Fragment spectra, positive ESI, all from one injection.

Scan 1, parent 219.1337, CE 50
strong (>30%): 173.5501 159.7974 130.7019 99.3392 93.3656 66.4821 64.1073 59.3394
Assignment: The ion is C9H19N2O4+. A better scan would help confirm this. Much of the strong signal is not assigned to this ion. Elutes at 15.9 min.

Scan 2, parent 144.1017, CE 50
strong (>30%): 98.0963 [C6H12N+ (loss of CH2O2)] 98.0605 [C5H8NO+ (loss of C2H6O)] 54.3700 43.0758 40.0013
Assignment: The ion is C7H14NO2+. Likely class: Carboxylic acids and derivatives. Estimated probability 1.00. The spectrum may be mixed. Elutes at 15.8 min.

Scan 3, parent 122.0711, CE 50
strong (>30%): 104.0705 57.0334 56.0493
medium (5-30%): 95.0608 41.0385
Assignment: No confident match or formula. The spectrum may be mixed. Elutes at 16.0 min.

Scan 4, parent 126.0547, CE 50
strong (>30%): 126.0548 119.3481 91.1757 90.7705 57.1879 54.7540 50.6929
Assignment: The ion is C6H8NO2+. A better scan would help confirm this. Much of the strong signal is not assigned to this ion. The spectrum may be mixed. Elutes at 16.1 min.

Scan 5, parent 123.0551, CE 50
strong (>30%): 123.0555 [C6H7N2O+ (precursor)]
medium (5-30%): 90.8700 80.0495 [C5H6N+ (loss of HNCO)] 68.0497 [C4H6N+ (loss of C2HNO)]
Assignment: Ion C6H7N2O+, likely [M+H]+ of C6H6N2O; structure open. Estimated probability 0.83. The spectrum may be mixed. Elutes at 15.8 min.
Chance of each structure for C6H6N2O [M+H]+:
- Nicotinamide, NC(=O)c1cccnc1, p=26%
- something else, p=74%

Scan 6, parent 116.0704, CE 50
strong (>30%): 70.0650 [C4H8N+ (loss of CH2O2)]
medium (5-30%): 116.0705 [C5H10NO2+ (precursor)]
Assignment: The ion is C5H10NO2+. Possibly formed in the source. Estimated probability 0.96. Elutes at 16.1 min.

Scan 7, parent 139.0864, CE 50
strong (>30%): 116.3965 110.0840 70.0652 [C4H8N+ (loss of C3H3NO)] 60.8319 41.6361
Assignment: Ion C7H11N2O+, likely [M+H]+ of C7H10N2O; structure open. A better scan would help confirm this. Estimated probability 0.80. The spectrum may be mixed. Elutes at 15.9 min.
Chance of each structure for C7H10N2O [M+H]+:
- 3-imino-5,6,7,8-tetrahydropyrrolizin-1-ol, N=C1C=C(O)C2CCCN12, p=7%
- 3-amino-5,6,7,7a-tetrahydro-1H-pyrrolizin-1-one, NC1=CC(=O)C2CCCN12, p=6%
- something else, p=87%

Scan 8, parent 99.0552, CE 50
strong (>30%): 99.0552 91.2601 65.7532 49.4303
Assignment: Best ion formula, uncertain: C4H7N2O+. Possibly formed in the source. Much of the strong signal is not assigned to this ion. Elutes at 16.1 min.

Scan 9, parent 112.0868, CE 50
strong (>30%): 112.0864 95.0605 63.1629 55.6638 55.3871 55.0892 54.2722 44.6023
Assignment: The ion is C5H10N3+. A better scan would help confirm this. Much of the strong signal is not assigned to this ion. Elutes at 15.8 min.

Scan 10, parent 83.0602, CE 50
strong (>30%): 83.0602 [C4H7N2+ (precursor)]
medium (5-30%): 77.4589 42.1071 42.0337 [C2H4N+ (loss of C2H3N)]
Assignment: The ion is C4H7N2+. Possibly formed in the source. Estimated probability 0.98. Elutes at 15.8 min.

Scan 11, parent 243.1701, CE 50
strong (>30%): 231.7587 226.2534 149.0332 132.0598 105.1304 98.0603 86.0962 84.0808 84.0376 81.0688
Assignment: The ion is C12H23N2O3+. A better scan would help confirm this. Much of the strong signal is not assigned to this ion. The spectrum may be mixed. Elutes at 15.8 min.

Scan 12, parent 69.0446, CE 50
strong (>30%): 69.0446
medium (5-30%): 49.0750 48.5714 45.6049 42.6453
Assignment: The ion is C3H5N2+. Possibly formed in the source. Elutes at 15.9 min.

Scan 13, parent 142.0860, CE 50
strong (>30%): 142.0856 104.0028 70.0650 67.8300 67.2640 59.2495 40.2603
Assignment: The ion is C7H12NO2+. A better scan would help confirm this. Much of the strong signal is not assigned to this ion. Elutes at 15.9 min.

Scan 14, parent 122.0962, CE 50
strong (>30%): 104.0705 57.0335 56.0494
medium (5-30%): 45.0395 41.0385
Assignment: The ion is C8H12N+. The spectrum may be mixed. Elutes at 16.0 min.

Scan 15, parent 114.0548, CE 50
strong (>30%): 114.0555 [C5H8NO2+ (precursor)] 68.0497 [C4H6N+ (loss of CH2O2)] 48.9368 44.0494 [C2H6N+ (loss of C3H2O2)]
Assignment: Ion C5H8NO2+, likely [M+H]+ of C5H7NO2; structure open. Likely class: Carboxylic acids and derivatives. Estimated probability 0.75. The spectrum may be mixed. Elutes at 16.0 min.
Chance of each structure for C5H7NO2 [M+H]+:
- Propargylglycine, C#CCC(N)C(=O)O, p=25%
- Acetic acid, 2-(prop-2-ynylamino)-, C#CCNCC(=O)O, p=5%
- 2,5-Dihydro-1H-pyrrole-2-carboxylic acid, O=C(O)C1C=CCN1, p=5%
- something else, p=65%

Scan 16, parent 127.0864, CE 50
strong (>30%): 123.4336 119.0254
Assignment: Best ion formula, uncertain: C6H11N2O+. This ion alone may not settle the call. Much of the strong signal is not assigned to this ion. Elutes at 15.8 min.

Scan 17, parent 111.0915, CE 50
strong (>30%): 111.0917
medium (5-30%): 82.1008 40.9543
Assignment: Best ion formula, uncertain: C6H11N2+. This ion alone may not settle the call. The spectrum may be mixed. Elutes at 15.9 min.

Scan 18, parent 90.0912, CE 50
strong (>30%): 44.0494 [C2H6N+ (loss of C2H6O)]
medium (5-30%): 90.0910 [C4H12NO+ (precursor)] 84.8906 72.0808 [C4H10N+ (loss of H2O)]
weak (<5%): 85.9426
Assignment: Ion C4H12NO+, likely [M+H]+ of C4H11NO; structure open. Estimated probability 0.87. The spectrum may be mixed. Elutes at 15.9 min.
Chance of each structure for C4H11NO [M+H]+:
- Dimethylethanolamine, CN(C)CCO, p=30%
- something else, p=70%

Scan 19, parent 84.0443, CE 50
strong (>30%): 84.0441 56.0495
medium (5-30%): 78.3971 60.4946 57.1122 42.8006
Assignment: The ion is C4H6NO+. A better scan would help confirm this. The spectrum may be mixed. Elutes at 15.8 min.

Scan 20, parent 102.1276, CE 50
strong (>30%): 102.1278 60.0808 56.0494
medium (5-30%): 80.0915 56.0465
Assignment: Ion C6H16N+, likely [M+H]+ of C6H15N; structure open. Elutes at 15.9 min.

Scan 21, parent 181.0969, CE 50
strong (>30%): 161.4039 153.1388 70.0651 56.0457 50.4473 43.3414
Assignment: The ion is C9H13N2O2+. A better scan would help confirm this. Much of the strong signal is not assigned to this ion. The spectrum may be mixed. Elutes at 15.8 min.

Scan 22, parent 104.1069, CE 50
strong (>30%): 104.1069 [C5H14NO+ (precursor)] 61.0106 56.0494 [C3H6N+ (loss of C2H8O)]
medium (5-30%): 58.0651 [C3H8N+ (loss of C2H6O)]
Assignment: The ion is C5H14NO+. Likely class: Organonitrogen compounds. Estimated probability 0.98. The spectrum may be mixed. Elutes at 15.8 min.

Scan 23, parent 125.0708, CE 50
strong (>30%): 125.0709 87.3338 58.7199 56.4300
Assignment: The ion is C6H9N2O+. A better scan would help confirm this. Much of the strong signal is not assigned to this ion. Elutes at 15.9 min.

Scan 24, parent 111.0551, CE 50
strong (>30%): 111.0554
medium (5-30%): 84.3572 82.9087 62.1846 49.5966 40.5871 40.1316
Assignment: The ion is C5H7N2O+. A better scan would help confirm this. Elutes at 15.8 min.

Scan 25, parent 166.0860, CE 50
strong (>30%): 120.0806 [C8H10N+ phenylalanine immonium]
medium (5-30%): 103.0543 [C8H7+ (loss of CH5NO2)]
weak (<5%): 93.0700 83.8499 83.6918
Assignment: C9H11NO2, seen as [M+H]+; assigned to Phenylalanine, NC(Cc1ccccc1)C(=O)O. Likely class: Carboxylic acids and derivatives. Estimated probability 0.95. Elutes at 15.9 min.
Chance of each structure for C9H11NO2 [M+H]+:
- Phenylalanine, NC(Cc1ccccc1)C(=O)O, p=95%
- something else, p=5%

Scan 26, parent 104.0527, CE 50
strong (>30%): 61.0106 [C2H5S+ (loss of C2H5N)] 56.0493 [C3H6N+ (loss of CH4S)]
medium (5-30%): 94.2567 80.5073 43.8940
Assignment: The ion is C4H10NS+. Possibly formed in the source. Estimated probability 1.00. The spectrum may be mixed. Elutes at 15.6 min.

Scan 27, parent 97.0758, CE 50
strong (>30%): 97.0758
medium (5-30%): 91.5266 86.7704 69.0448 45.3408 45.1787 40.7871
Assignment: The ion is C5H9N2+. This ion alone may not settle the call. Elutes at 16.0 min.

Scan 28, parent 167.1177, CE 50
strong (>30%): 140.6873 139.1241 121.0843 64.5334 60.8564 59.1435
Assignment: The ion is C9H15N2O+. Possibly formed in the source. Much of the strong signal is not assigned to this ion. The spectrum may be mixed. Elutes at 16.0 min.

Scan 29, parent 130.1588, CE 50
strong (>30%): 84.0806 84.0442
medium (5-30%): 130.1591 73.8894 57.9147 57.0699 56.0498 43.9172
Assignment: Best ion formula, uncertain: C8H20N+. This spectrum alone may not be enough to confirm it. Much of the strong signal is not assigned to this ion. The spectrum may be mixed. Elutes at 15.8 min.

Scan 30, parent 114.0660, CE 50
strong (>30%): 114.0660 [C4H8N3O+ (precursor)] 68.0495 44.0493 [C2H6N+ (loss of C2H2N2O)]
Assignment: Ion C4H8N3O+, likely [M+H]+ of C4H7N3O; structure open. Estimated probability 0.87. The spectrum may be mixed. Elutes at 15.8 min.
Chance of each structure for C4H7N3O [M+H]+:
- Creatinine, CN1CC(=O)NC1=N, p=39%
- something else, p=61%

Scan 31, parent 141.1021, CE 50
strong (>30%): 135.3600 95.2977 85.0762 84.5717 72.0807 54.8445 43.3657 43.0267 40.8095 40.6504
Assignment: Ion C7H13N2O+, likely [M+H]+ of C7H12N2O; structure open. Much of the strong signal is not assigned to this ion. The spectrum may be mixed. Elutes at 15.8 min.

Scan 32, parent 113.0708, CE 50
strong (>30%): 113.0708 [C5H9N2O+ (precursor)] 85.3152 50.8505 44.0493 [C2H6N+ (loss of C3H3NO)]
Assignment: Ion C5H9N2O+, likely [M+H]+ of C5H8N2O; structure open. A better scan would help confirm this. Estimated probability 0.80. Elutes at 15.8 min.
Chance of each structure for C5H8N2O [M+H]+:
- 2,4-dimethyl-1,2-dihydroimidazol-5-one, CC1=NC(C)NC1=O, p=21%
- 1,2-dimethylimidazol-4-ol, Cc1nc(O)cn1C, p=6%
- something else, p=73%

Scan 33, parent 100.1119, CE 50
strong (>30%): 56.0495 [C3H6N+ (loss of C3H8)] 55.0542 [C4H7+ (loss of C2H7N)] 47.9223
Assignment: Ion C6H14N+, likely [M+H]+ of C6H13N; structure open. Estimated probability 0.80. The spectrum may be mixed. Elutes at 15.7 min.
Chance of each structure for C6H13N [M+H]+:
- 4-Methylpiperidine, CC1CCNCC1, p=26%
- Hexamethyleneimine, C1CCCNCC1, p=10%
- 1,2,3-trimethylcyclopropan-1-amine, CC1C(C)C1(C)N, p=8%
- 2-ethyl-3-methylcyclopropan-1-amine, CCC1C(C)C1N, p=6%
- 2-ethyl-2-methylcyclopropan-1-amine, CCC1(C)CC1N, p=3%
- something else, p=47%

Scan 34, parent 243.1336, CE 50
strong (>30%): 102.9526 98.0964 [C6H12N+ (loss of C5H7NO4)] 84.0807 [C5H10N+ (loss of C6H9NO4)] 58.0652 [C3H8N+ (loss of C8H11NO4)] 55.0698
Assignment: Best ion formula, uncertain: C11H19N2O4+. Likely class: Carboxylic acids and derivatives. Estimated probability 0.72. The spectrum may be mixed. Elutes at 15.8 min.

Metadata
Mass spectrometer: Thermo Orbitrap Exploris 240
Run type: blank
Sample metadata: material: Bacterial cells
Data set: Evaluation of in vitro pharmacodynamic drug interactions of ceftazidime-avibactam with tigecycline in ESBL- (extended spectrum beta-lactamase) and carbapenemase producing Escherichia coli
